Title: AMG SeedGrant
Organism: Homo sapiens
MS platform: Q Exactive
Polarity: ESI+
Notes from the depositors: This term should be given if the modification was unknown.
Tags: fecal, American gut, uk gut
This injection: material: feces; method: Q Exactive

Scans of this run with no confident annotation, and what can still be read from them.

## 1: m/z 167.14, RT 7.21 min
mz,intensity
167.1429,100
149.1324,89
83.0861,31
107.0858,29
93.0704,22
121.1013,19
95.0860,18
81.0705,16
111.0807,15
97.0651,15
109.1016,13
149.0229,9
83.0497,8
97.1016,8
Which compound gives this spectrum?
By mass alone: 121.1013 C9H13+, 107.0858 C8H11+.

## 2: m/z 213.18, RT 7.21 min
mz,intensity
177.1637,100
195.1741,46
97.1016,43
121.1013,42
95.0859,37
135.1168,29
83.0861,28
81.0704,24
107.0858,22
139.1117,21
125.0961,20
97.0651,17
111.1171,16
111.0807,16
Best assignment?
Not annotated.

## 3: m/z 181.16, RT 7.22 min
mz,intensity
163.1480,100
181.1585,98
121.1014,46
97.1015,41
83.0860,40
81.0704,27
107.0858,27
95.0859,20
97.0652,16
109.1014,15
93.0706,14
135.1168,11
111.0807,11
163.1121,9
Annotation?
By mass alone: 163.1480 C12H19+, 135.1168 C10H15+, 121.1014 C9H13+, 111.0807 C7H11O+, 109.1014 C8H13+, 107.0858 C8H11+, 97.1015 C7H13+, 97.0652 C6H9O+, 95.0859 C7H11+, 83.0860 C6H11+, 81.0704 C6H9+.

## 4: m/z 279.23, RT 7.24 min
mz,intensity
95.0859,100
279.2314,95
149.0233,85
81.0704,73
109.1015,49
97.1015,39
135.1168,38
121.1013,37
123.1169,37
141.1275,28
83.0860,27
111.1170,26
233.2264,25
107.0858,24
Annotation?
By mass alone: 141.1275 C9H17O+, 135.1168 C10H15+, 123.1169 C9H15+, 111.1170 C8H15+, 97.1015 C7H13+, 83.0860 C6H11+.

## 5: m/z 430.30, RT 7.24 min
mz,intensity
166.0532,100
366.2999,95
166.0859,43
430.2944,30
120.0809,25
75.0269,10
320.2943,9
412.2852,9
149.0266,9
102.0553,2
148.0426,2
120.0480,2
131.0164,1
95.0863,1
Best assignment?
By mass alone: 120.0809 C8H10N+. Often a marker: 120.0809 (phenylalanine immonium); isomers are possible.

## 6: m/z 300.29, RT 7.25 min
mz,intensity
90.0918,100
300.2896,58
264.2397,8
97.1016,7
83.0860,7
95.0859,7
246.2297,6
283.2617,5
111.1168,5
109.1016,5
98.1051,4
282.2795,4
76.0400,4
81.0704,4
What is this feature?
By mass alone: 97.1016 C7H13+, 95.0859 C7H11+, 90.0918 C4H12NO+, 83.0860 C6H11+.

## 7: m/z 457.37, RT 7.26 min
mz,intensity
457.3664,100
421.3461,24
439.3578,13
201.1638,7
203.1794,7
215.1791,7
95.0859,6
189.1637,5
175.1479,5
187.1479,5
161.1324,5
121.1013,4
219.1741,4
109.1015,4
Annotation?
By mass alone: 161.1324 C12H17+, 121.1013 C9H13+, 109.1015 C8H13+, 95.0859 C7H11+.

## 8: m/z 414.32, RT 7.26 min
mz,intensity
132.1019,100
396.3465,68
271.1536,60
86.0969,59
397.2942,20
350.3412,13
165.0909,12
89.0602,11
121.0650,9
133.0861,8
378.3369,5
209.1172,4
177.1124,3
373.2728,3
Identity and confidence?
By mass alone: 133.0861 C6H13O3+, 132.1019 C6H14NO2+, 121.0650 C8H9O+, 89.0602 C4H9O2+, 86.0969 C5H12N+. Often a marker: 86.0969 (leucine or isoleucine immonium); isomers are possible.
